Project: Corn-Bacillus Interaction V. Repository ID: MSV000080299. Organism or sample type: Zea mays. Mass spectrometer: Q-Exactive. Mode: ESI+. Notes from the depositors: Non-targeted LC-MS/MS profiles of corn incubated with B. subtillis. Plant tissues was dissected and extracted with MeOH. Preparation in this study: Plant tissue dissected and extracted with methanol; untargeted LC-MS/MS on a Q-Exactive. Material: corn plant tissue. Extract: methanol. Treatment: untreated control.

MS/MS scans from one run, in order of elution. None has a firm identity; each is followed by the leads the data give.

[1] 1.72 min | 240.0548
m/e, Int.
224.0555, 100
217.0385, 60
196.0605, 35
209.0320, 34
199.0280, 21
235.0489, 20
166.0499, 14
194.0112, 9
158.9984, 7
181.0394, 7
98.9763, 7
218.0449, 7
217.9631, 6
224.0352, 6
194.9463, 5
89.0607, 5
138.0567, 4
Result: Likely calcium adduct ion: CaC10H13N2ONa+. Estimated probability 0.68.

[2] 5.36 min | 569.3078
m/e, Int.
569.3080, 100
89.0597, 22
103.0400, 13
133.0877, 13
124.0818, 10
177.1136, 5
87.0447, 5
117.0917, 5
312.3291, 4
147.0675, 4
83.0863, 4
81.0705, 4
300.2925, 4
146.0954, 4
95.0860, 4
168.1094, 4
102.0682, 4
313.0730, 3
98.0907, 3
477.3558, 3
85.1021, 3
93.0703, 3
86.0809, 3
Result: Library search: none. No formula scored well. Low-mass fragments fit 117.0917 C6H13O2+, 103.0400 C4H7O3+, 95.0860 C7H11+, 93.0703 C7H9+, 89.0597 C4H9O2+, 87.0447 C4H7O2+, 85.1021 C6H13+, 83.0863 C6H11+, 81.0705 C6H9+. Commonly read as 89.0597 (polyethylene glycol unit), though other structures fit.

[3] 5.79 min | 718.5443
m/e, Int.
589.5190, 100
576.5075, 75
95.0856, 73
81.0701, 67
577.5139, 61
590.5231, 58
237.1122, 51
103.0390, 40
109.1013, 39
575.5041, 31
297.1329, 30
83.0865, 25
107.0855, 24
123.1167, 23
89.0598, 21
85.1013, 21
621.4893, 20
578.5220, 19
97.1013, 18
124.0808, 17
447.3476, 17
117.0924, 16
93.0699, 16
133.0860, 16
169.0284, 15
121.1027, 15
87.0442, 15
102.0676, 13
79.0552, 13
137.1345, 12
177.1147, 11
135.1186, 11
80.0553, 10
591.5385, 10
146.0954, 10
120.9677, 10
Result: Tentative composition C39H77NO8P+. Estimated probability 0.80.
Peak formulas, by exact mass: m/z 591.5385 C38H71O4+ (loss of CH6NO4P); m/z 589.5190 C38H69O4+ (loss of CH8NO4P); m/z 575.5041 C37H67O4+ (loss of C2H10NO4P); m/z 237.1122 C13H17O4+; m/z 123.1167 C9H15+; m/z 120.9677 C2H2O4P+; m/z 109.1013 C8H13+; m/z 107.0855 C8H11+; m/z 103.0390 C4H7O3+; m/z 97.1013 C7H13+; m/z 95.0856 C7H11+; m/z 93.0699 C7H9+; m/z 87.0442 C4H7O2+; m/z 85.1013 C6H13+; m/z 83.0865 C6H11+; m/z 81.0701 C6H9+; m/z 79.0552 C6H7+

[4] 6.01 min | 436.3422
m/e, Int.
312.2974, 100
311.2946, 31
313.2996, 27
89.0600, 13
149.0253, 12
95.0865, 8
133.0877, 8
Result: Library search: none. No formula scored well. Low-mass fragments fit 95.0865 C7H11+, 89.0600 C4H9O2+.

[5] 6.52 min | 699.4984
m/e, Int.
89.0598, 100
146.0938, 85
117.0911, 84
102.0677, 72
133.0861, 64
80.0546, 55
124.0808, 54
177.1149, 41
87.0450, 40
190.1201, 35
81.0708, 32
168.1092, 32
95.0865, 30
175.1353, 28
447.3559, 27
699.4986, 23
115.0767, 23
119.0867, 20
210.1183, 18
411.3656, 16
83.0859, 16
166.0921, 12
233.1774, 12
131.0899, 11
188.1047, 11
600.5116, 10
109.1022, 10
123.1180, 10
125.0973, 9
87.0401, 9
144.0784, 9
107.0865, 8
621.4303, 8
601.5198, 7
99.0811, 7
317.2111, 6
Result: Tentative composition C39H72O8P+. Another ion of the same compound would help confirm this. Estimated probability 0.68.
Peak formulas, by exact mass: m/z 699.4986 precursor; m/z 621.4303 C36H62O6P+ (loss of C3H10O2); m/z 601.5198 C39H69O4+ (loss of H3PO4); m/z 600.5116 C39H68O4+•; m/z 317.2111 C20H29O3+; m/z 123.1180 C9H15+; m/z 119.0867 C9H11+; m/z 117.0911 C6H13O2+; m/z 109.1022 C8H13+; m/z 107.0865 C8H11+; m/z 99.0811 C6H11O+; m/z 95.0865 C7H11+; m/z 87.0450 C4H7O2+; m/z 83.0859 C6H11+; m/z 81.0708 C6H9+
